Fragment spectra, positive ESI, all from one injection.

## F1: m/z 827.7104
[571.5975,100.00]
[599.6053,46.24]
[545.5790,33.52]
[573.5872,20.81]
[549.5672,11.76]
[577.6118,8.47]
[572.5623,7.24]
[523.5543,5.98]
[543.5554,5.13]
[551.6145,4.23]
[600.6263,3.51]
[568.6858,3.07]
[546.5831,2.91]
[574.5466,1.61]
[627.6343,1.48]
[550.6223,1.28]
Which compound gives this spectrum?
Composition C51H96NaO6+; not identified further. This scan alone may not settle the call. Elutes at 1670 s.

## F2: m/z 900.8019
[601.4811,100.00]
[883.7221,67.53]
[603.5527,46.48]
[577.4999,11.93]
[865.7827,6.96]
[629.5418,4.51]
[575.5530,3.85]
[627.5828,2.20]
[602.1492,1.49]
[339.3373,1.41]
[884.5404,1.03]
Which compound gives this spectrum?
Ion formula probably C57H106NO6+. Elutes at 1671 s.

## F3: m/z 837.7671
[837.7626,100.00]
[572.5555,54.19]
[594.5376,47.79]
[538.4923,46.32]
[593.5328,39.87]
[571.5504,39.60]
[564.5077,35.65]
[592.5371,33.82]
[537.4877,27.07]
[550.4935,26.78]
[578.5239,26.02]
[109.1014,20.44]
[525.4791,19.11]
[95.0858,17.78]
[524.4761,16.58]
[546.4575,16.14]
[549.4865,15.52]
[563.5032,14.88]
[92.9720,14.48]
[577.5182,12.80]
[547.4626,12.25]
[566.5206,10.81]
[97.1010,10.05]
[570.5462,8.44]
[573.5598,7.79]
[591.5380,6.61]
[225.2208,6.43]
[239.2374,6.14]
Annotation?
Ion formula probably C51H101N2O6+. This ion alone may not settle the call. Elutes at 1672 s.

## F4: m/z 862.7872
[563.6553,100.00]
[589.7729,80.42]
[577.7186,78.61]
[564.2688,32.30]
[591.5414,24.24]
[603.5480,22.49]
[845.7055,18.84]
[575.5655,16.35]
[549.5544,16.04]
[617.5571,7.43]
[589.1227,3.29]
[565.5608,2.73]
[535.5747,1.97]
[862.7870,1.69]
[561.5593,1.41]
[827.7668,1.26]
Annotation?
Ion formula probably C54H104NO6+. Elutes at 1678 s.

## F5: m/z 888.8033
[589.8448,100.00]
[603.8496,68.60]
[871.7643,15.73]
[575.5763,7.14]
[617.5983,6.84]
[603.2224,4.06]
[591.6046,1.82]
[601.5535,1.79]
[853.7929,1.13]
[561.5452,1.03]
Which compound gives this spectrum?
Composition C56H106NO6+; not identified further. This scan alone may not settle the call. Much of the strong signal is not assigned to this ion. Elutes at 1680 s.

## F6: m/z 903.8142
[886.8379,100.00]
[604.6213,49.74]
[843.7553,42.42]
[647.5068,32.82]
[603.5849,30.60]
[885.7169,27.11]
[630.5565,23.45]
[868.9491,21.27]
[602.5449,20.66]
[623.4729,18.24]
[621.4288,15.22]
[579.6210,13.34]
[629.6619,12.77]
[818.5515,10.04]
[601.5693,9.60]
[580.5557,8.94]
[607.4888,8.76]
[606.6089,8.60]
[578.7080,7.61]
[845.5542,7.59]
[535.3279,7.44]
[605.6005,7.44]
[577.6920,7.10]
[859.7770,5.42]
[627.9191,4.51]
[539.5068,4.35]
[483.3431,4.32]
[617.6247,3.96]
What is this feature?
Ion formula probably C56H107N2O6+. This ion alone may not settle the call. Elutes at 1681 s.

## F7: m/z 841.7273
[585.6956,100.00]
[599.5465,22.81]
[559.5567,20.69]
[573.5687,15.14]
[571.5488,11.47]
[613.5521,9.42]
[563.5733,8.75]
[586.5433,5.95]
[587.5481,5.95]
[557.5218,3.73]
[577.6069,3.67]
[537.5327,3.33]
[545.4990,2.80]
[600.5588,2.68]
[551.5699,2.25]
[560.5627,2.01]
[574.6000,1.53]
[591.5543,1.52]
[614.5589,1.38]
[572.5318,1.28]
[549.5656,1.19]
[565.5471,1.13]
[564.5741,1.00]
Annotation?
Composition C52H98NaO6+; not identified further. This scan alone may not settle the call. Elutes at 1682 s.

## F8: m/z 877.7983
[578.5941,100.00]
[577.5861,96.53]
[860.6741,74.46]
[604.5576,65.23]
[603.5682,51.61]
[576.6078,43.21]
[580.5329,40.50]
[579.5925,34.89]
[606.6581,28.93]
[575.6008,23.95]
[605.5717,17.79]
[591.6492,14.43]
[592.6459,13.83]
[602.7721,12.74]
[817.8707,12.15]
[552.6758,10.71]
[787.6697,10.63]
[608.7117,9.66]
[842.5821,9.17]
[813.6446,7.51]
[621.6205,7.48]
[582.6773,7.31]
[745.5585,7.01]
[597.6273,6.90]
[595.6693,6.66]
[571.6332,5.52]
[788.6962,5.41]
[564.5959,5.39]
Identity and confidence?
Ion formula probably C54H105N2O6+. This scan alone may not settle the call. Elutes at 1683 s.

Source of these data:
Organism or sample type: Homo sapiens
Mass spectrometer: LTQ Orbitrap Velos
This injection: time: 48 h; treatment: viral protein E plasmid; material: cells; strain: HEK293T
Study: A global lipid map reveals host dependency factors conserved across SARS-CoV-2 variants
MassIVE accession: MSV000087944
